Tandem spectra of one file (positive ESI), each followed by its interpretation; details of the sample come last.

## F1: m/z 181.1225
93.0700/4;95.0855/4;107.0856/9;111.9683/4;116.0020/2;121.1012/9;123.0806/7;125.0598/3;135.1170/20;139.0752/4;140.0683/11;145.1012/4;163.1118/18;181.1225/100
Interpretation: Neutral losses: H2O to 163.1118, C3H6 to 139.0752, CH2O2 to 135.1170, C2H4O2 to 121.1012. Peaks explained: 163.1118 C11H15O+, 135.1170 C10H15+. [M+H]+ of C11H16O2; probably Dihydroactinidiolide, CC1(C)CCCC2(C)OC(=O)C=C12 or a near isomer. Likely class: Benzofurans. Estimated probability 0.76. Observed at 3.8 min.
Chance of each structure for C11H16O2 [M+H]+: Dihydroactinidiolide, CC1(C)CCCC2(C)OC(=O)C=C12 (0.33); something else (0.67)

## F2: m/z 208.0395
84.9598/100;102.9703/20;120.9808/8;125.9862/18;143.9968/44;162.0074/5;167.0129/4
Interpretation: Likely calcium adduct ion: CaC7H10N3O2+. Estimated probability 0.80. Observed at 3.8 min.

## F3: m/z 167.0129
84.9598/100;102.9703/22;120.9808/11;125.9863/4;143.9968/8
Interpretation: Reads as inorganic or metal-containing ion. Estimated probability 0.80. Observed at 3.8 min.

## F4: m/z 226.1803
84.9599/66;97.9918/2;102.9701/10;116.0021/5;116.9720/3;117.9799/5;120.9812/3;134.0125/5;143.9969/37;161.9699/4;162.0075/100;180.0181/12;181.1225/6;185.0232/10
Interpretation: Tentative composition C13H24NO2+. This scan alone may not settle the call. Some main peaks are unassigned, so the spectrum may be mixed. Observed at 3.8 min.

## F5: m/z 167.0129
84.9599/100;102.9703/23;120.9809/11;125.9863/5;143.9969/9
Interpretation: Reads as inorganic or metal-containing ion. Estimated probability 0.80. Observed at 3.9 min.

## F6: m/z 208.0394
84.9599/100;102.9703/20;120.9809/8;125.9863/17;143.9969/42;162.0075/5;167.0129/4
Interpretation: Likely calcium adduct ion: CaC7H10N3O2+. Estimated probability 0.80. Observed at 3.9 min.

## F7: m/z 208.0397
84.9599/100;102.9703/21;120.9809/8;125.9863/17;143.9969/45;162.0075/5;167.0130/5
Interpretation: Likely calcium adduct ion: CaC7H10N3O2+. Estimated probability 0.80. Observed at 4.0 min.

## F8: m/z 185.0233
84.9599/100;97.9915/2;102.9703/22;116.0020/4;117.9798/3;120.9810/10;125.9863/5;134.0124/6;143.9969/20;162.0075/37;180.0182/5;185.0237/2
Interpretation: Likely calcium adduct ion: CaC5H9N2O3+. Estimated probability 0.93. Observed at 4.1 min.

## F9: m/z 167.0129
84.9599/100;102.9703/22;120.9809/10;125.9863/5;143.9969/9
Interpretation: Reads as inorganic or metal-containing ion. Estimated probability 0.80. Observed at 4.1 min.

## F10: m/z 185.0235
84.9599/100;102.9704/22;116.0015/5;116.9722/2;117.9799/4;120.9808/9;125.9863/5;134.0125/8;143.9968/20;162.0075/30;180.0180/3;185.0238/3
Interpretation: Likely calcium adduct ion: CaC5H9N2O3+. Estimated probability 0.93. Observed at 4.2 min.

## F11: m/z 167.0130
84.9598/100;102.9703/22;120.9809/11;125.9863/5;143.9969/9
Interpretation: Reads as inorganic or metal-containing ion. Estimated probability 0.80. Observed at 4.2 min.

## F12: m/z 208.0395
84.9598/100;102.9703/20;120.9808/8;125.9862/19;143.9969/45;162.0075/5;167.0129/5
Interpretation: Likely calcium adduct ion: CaC7H10N3O2+. Estimated probability 0.80. Observed at 4.2 min.

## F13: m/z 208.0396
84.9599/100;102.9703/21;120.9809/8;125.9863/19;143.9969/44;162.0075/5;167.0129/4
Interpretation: Likely calcium adduct ion: CaC7H10N3O2+. Estimated probability 0.80. Observed at 4.3 min.

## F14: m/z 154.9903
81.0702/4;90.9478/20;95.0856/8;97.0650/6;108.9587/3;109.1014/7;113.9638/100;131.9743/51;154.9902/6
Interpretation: Likely iron adduct ion: FeC4H7N2O+. Estimated probability 0.92. Observed at 4.4 min.

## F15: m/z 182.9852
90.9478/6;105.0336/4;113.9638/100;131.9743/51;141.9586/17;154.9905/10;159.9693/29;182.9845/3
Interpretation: Reads as inorganic or metal-containing ion. Estimated probability 0.80. Observed at 4.5 min.

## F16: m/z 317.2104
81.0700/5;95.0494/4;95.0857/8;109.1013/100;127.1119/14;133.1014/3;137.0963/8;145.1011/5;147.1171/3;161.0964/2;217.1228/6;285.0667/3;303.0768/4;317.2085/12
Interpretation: Fragment formulas: 127.1119 C8H15O+, 109.1013 C8H13+. C20H29O3+; most likely C20H28O3 as [M+H]+. No structure assigned. Likely class: Prenol lipids. Estimated probability 0.74. Observed at 4.6 min.
Chance of each structure for C20H28O3 [M+H]+: 5,6-epoxyretinoate, CC(C=CC12OC1(C)CCCC2(C)C)=CC=CC(C)=CC(=O)O (0.15); CC(C=CC=C(C)C=CC(=O)C1(C)CC(O)CC1(C)C)=CC=O (0.13); 3,7,11,11-tetramethyl-10,15-dioxohexadeca-2,4,6,8-tetraenal, CC(=O)CCCC(C)(C)C(=O)C=CC(C)=CC=CC(C)=CC=O (0.04); something else (0.68)

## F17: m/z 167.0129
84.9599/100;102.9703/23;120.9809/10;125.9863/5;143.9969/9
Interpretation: Reads as inorganic or metal-containing ion. Estimated probability 0.80. Observed at 4.6 min.

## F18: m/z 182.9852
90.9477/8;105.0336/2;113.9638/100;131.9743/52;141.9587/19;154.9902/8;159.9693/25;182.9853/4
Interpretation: Reads as inorganic or metal-containing ion. Estimated probability 0.80. Observed at 4.6 min.

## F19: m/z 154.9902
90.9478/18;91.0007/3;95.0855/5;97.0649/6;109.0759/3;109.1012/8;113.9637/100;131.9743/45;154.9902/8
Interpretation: Likely iron adduct ion: FeC4H7N2O+. Estimated probability 0.92. Observed at 4.6 min.

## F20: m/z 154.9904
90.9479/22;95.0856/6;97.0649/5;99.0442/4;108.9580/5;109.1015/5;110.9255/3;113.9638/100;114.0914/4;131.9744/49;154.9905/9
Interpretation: Likely iron adduct ion: FeC4H7N2O+. Estimated probability 0.92. Observed at 4.7 min.

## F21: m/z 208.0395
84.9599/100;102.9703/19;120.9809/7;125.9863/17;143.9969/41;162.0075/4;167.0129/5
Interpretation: Likely calcium adduct ion: CaC7H10N3O2+. Estimated probability 0.80. Observed at 4.7 min.

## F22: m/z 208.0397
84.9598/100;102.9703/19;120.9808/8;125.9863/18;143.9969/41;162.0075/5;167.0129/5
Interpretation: Likely calcium adduct ion: CaC7H10N3O2+. Estimated probability 0.80. Observed at 4.8 min.

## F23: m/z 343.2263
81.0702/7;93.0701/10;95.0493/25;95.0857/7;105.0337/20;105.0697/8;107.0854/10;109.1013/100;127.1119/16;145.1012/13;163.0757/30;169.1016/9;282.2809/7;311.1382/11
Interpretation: Candidate ion formulas, none certain: C22H31O3+ 0.68. If C22H31O3+: peaks explained: 163.0757 C10H11O2+, 109.1013 C8H13+, 105.0337 C7H5O+, 95.0493 C6H7O+. Observed at 4.9 min.

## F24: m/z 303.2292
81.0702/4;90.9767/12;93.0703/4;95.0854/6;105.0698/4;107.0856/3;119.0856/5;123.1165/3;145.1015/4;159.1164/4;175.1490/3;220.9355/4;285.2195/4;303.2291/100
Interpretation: Neutral losses: H2O to 285.2195. Small ions: 123.1165 C9H15+, 107.0856 C8H11+, 95.0854 C7H11+, 93.0703 C7H9+, 81.0702 C6H9+. Observed at 4.9 min.

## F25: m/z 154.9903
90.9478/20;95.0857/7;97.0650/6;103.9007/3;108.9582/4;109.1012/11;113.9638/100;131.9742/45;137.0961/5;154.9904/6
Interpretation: Likely iron adduct ion: FeC4H7N2O+. Estimated probability 0.92. Observed at 5.0 min.

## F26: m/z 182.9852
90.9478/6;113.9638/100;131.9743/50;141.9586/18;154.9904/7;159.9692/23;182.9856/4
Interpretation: Reads as inorganic or metal-containing ion. Estimated probability 0.80. Observed at 5.0 min.

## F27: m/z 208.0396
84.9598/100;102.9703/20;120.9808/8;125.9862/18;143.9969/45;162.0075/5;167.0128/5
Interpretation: Likely calcium adduct ion: CaC7H10N3O2+. Estimated probability 0.80. Observed at 5.0 min.

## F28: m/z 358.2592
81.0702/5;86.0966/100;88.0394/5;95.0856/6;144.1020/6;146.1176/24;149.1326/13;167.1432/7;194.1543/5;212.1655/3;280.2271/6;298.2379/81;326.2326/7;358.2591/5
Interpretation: Neutral losses: C2H4O2 to 298.2379. Fragments: 298.2379 C17H32NO3+, 86.0966 C5H12N+. C19H36NO5+; most likely C19H35NO5 as [M+H]+. No structure assigned. Likely class: Carboxylic acids and derivatives. Estimated probability 0.86. Observed at 5.1 min.

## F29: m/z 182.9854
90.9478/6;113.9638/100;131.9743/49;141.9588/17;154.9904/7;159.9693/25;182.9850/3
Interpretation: Reads as inorganic or metal-containing ion. Estimated probability 0.80. Observed at 5.1 min.

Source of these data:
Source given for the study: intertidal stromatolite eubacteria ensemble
Instrument: Q Exactive
Preparation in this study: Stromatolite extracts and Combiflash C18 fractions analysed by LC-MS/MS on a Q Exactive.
Setting: intertidal pool
Study: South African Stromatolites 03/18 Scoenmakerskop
